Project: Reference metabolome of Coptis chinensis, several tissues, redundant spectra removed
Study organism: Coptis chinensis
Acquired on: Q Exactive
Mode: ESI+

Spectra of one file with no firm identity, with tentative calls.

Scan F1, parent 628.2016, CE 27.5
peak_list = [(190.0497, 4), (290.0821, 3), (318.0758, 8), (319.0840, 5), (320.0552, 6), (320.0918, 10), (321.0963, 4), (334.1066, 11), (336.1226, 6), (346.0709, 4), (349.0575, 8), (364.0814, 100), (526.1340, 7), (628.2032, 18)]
Candidate ion formulas, none certain: C31H34NO13+ 0.47. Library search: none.

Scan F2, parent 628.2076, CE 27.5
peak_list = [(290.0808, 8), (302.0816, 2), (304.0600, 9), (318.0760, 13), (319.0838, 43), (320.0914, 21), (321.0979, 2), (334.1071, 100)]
Candidate ion formulas, none certain: C24H38NO18+ 0.66. If C24H38NO18+: fragments: 334.1071 C20H16NO4+, 320.0914 C19H14NO4+, 318.0760 C19H12NO4+, 304.0600 C18H10NO4+, 290.0808 C18H12NO3+. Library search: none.

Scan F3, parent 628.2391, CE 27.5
peak_list = [(320.0919, 13, "C19H14NO4+"), (334.1067, 7, "C20H16NO4+"), (336.1244, 6, "C20H18NO4+"), (346.1077, 6, "C21H16NO4+"), (362.1003, 9), (362.1390, 6, "C22H20NO4+"), (363.1105, 9), (392.1881, 5), (402.1699, 81, "C25H24NO4+"), (405.1570, 14, "C24H23NO5+•"), (420.1808, 100, "C25H26NO5+"), (466.1490, 10, "C25H24NO8+"), (582.2338, 47, "C31H36NO10+"), (610.2294, 38, "C32H36NO11+")]
C32H38NO12+; most likely C32H37NO12 as [M+H]+. No structure assigned.

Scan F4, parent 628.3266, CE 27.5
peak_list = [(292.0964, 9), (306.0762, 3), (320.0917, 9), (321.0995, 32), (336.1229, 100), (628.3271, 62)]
Candidate ion formulas, none certain: C38H46NO7+ 0.47. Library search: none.

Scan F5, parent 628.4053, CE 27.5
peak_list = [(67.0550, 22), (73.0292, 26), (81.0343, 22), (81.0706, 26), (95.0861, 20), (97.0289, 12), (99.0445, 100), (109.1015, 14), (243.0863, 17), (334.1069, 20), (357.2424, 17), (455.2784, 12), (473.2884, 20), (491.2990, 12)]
Low-mass fragments fit 109.1015 C8H13+, 99.0445 C5H7O2+, 97.0289 C5H5O2+, 95.0861 C7H11+, 81.0706 C6H9+. Formula: undetermined. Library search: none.

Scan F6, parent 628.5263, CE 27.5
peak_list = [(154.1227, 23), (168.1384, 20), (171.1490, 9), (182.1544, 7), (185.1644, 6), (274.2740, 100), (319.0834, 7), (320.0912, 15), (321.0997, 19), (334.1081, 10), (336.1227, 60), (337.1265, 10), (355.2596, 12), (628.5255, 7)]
Low-mass fragments fit 168.1384 C10H18NO+, 154.1227 C9H16NO+. Formula: undetermined. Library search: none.

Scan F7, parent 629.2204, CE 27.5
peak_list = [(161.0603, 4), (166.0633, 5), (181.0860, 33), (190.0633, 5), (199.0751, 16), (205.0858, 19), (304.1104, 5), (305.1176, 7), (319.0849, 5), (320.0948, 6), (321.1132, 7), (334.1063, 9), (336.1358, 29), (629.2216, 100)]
Candidate ion formulas, none certain: C27H37N2O15+ 0.14. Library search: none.

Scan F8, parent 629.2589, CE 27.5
peak_list = [(105.0703, 26, "C8H9+"), (118.0411, 7), (133.0648, 32, "C9H9O+"), (135.0806, 7, "C9H11O+"), (137.0603, 9, "C8H9O2+"), (150.0673, 18, "C9H10O2+•"), (161.0601, 7, "C10H9O2+"), (165.0910, 28, "C10H13O2+"), (167.0702, 33, "C9H11O3+"), (193.0860, 100, "C11H13O3+"), (211.0964, 83, "C11H15O4+"), (375.1425, 7), (401.1596, 39, "C22H25O7+"), (417.1553, 9, "C22H25O8+")]
C33H41O12+; most likely C33H40O12 as [M+H]+. No structure assigned.

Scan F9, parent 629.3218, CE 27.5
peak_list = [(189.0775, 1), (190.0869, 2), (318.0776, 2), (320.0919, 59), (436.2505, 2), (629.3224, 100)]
Candidate ion formulas, none certain: C37H45N2O7+ 0.63. Top candidate: [M+H]+ of C37H44N2O7. If C37H45N2O7+: fragment formulas: 320.0919 C19H14NO4+, 318.0776 C19H12NO4+. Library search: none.

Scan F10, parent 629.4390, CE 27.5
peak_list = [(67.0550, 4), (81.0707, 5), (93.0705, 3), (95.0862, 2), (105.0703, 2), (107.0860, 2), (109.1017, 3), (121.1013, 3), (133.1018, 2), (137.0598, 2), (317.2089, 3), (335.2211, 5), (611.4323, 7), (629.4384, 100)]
Low-mass fragments fit 133.1018 C10H13+, 121.1013 C9H13+, 109.1017 C8H13+, 107.0860 C8H11+, 105.0703 C8H9+, 95.0862 C7H11+, 93.0705 C7H9+. Formula: undetermined. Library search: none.

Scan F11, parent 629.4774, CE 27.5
peak_list = [(67.0551, 58, "C5H7+"), (69.0707, 27, "C5H9+"), (79.0549, 39, "C6H7+"), (81.0343, 28, "C5H5O+"), (81.0706, 57, "C6H9+"), (91.0548, 26, "C7H7+"), (93.0704, 55, "C7H9+"), (95.0861, 38, "C7H11+"), (105.0705, 28, "C8H9+"), (107.0860, 41, "C8H11+"), (151.1118, 27, "C10H15O+"), (277.2161, 40, "C18H29O2+"), (351.2522, 33, "C21H35O4+"), (611.4667, 100, "C39H63O5+")]
Ion formula probably C39H65O6+.

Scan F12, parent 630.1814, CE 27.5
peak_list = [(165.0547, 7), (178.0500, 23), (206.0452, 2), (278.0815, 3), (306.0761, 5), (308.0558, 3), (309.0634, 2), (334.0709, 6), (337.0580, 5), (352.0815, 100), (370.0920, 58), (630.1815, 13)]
Candidate ion formulas, none certain: C30H32NO14+ 0.72. If C30H32NO14+: main product ions: 370.0920 C19H16NO7+, 352.0815 C19H14NO6+, 334.0709 C19H12NO5+, 306.0761 C18H12NO4+, 178.0500 C9H8NO3+, 165.0547 C9H9O3+. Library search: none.

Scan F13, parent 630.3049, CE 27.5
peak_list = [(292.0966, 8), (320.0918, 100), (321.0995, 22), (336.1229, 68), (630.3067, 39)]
Candidate ion formulas, none certain: C30H49NO11P+ 0.30; C37H44NO8+ 0.25. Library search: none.

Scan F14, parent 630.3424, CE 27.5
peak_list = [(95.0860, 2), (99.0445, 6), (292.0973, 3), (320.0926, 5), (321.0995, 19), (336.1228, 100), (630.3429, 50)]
Candidate ion formulas, none certain: C38H48NO7+ 0.51. Top candidate: [M+H]+ of C38H47NO7. If C38H48NO7+: fragment formulas: 336.1228 C20H18NO4+, 320.0926 C19H14NO4+, 99.0445 C5H7O2+. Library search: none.

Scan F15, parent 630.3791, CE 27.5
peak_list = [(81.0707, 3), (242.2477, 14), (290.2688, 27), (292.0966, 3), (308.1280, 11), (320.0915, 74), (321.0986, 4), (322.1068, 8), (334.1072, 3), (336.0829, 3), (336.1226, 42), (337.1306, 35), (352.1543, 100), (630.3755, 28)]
Candidate ion formulas, none certain: C39H52NO6+ 0.61. If C39H52NO6+: peaks explained: 352.1543 C21H22NO4+, 336.1226 C20H18NO4+, 322.1068 C19H16NO4+, 320.0915 C19H14NO4+, 308.1280 C19H18NO3+, 290.2688 C16H36NO3+, 242.2477 C15H32NO+. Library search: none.

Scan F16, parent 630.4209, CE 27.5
peak_list = [(69.0707, 13, "C5H9+"), (73.0292, 25, "C3H5O2+"), (81.0344, 16, "C5H5O+"), (81.0705, 17, "C6H9+"), (83.0860, 17, "C6H11+"), (95.0862, 12, "C7H11+"), (97.0288, 13, "C5H5O2+"), (97.1016, 14, "C7H13+"), (99.0446, 100, "C5H7O2+"), (243.0859, 24, "C11H15O6+"), (336.1231, 42), (457.2956, 19), (475.3060, 37), (493.3166, 24)]
C33H60NO10+; most likely C33H56O10 as [M+NH4]+. No structure assigned.

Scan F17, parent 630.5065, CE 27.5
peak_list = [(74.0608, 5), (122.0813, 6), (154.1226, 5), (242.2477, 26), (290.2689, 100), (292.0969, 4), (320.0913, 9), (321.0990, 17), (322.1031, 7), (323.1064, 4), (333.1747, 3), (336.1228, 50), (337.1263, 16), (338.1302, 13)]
Low-mass fragments fit 154.1226 C9H16NO+, 122.0813 C4H12NO3+. Formula: undetermined. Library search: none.

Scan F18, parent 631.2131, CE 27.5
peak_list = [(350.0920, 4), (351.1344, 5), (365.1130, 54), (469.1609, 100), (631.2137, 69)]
Precursor loses C6H10O5 to 469.1609. Candidate ion formulas, none certain: C30H35N2O13+ 0.34. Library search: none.

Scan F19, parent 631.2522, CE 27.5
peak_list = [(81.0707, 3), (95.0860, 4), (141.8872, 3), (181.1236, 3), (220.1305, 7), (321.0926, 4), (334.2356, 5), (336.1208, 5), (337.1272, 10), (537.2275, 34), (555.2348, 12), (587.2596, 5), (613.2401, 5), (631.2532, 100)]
Candidate ion formulas, none certain: C34H40NaO10+ 0.53. Top candidate: [M+Na]+ of C34H40O10. If C34H40NaO10+: fragments: 613.2401 C34H38NaO9+, 587.2596 C33H40NaO8+, 555.2348 C32H36NaO7+, 537.2275 C34H33O6+, 321.0926 C23H13O2+, 95.0860 C7H11+, 81.0707 C6H9+. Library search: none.

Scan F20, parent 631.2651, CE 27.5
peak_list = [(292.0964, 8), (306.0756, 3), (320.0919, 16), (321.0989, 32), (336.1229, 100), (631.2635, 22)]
Candidate ion formulas, none certain: C35H39N2O9+ 0.23. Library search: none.

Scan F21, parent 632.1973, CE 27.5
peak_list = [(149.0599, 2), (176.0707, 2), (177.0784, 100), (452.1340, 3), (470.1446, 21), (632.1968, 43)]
Precursor loses C6H10O5 to 470.1446. Candidate ion formulas, none certain: C30H34NO14+ 0.77. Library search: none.

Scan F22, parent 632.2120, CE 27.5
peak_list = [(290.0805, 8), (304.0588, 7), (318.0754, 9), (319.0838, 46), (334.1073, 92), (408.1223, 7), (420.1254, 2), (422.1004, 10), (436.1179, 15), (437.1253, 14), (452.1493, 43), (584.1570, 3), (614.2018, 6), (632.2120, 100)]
Precursor loses C6H12O6 to 452.1493. Candidate ion formulas, none certain: C34H34NO11+ 0.78. Top candidate: [M+H]+ of C34H33NO11. If C34H34NO11+: main product ions: 614.2018 C34H32NO10+, 452.1493 C28H22NO5+, 436.1179 C27H18NO5+, 408.1223 C26H18NO4+, 334.1073 C20H16NO4+, 318.0754 C19H12NO4+, 290.0805 C18H12NO3+. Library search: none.

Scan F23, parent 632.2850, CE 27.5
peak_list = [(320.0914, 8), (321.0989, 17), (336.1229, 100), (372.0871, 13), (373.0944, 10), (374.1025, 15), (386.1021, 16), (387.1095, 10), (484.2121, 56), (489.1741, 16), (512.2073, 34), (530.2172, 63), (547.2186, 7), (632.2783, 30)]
Candidate ion formulas, none certain: C36H42NO9+ 0.41. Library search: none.

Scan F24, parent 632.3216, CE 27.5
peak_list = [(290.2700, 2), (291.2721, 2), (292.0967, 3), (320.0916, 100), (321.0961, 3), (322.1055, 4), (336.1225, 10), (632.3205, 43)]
Candidate ion formulas, none certain: C37H46NO8+ 0.41. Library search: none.

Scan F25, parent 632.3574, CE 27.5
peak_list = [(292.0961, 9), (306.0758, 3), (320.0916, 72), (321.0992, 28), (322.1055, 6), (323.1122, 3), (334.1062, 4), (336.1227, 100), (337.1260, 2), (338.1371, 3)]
Candidate ion formulas, none certain: C31H55NO10P+ 0.09. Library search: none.

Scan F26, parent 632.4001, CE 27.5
peak_list = [(67.0552, 11, "C5H7+"), (73.0292, 19, "C3H5O2+"), (81.0341, 15, "C5H5O+"), (81.0706, 15, "C6H9+"), (83.0863, 11, "C6H11+"), (95.0862, 13, "C7H11+"), (99.0446, 100, "C5H7O2+"), (243.0867, 15, "C11H15O6+"), (336.1226, 38, "C20H18NO4+"), (345.2423, 16, "C22H33O3+"), (363.2538, 16, "C22H35O4+"), (443.2792, 11), (461.2896, 25), (479.3003, 21)]
Ion formula probably C32H58NO11+.

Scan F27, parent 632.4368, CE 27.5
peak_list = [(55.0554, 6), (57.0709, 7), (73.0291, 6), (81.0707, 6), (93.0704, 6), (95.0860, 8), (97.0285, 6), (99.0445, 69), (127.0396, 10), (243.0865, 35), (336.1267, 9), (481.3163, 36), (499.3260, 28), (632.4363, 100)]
Low-mass fragments fit 127.0396 C6H7O3+, 99.0445 C5H7O2+, 97.0285 C5H5O2+, 95.0860 C7H11+, 93.0704 C7H9+, 73.0291 C3H5O2+. Formula: undetermined. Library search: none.

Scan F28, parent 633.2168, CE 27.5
peak_list = [(117.0337, 4, "C8H5O+"), (145.0285, 36, "C9H5O2+"), (177.0547, 100, "C10H9O3+"), (315.1187, 6), (319.0831, 3), (320.0888, 3), (322.1060, 4), (329.1142, 8), (334.1063, 6), (335.1119, 6, "C17H19O7+"), (336.1230, 5), (337.1309, 12), (339.1075, 7, "C16H19O8+"), (633.2244, 5, "C31H37O14+ (precursor)")]
Ion formula probably C31H37O14+.

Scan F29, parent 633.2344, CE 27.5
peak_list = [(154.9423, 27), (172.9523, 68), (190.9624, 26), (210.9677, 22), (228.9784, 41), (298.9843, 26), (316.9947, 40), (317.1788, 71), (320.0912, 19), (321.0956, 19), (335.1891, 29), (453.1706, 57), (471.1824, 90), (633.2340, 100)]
Precursor loses C6H10O5 to 471.1824, C6H12O6 to 453.1706. Formula: undetermined. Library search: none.
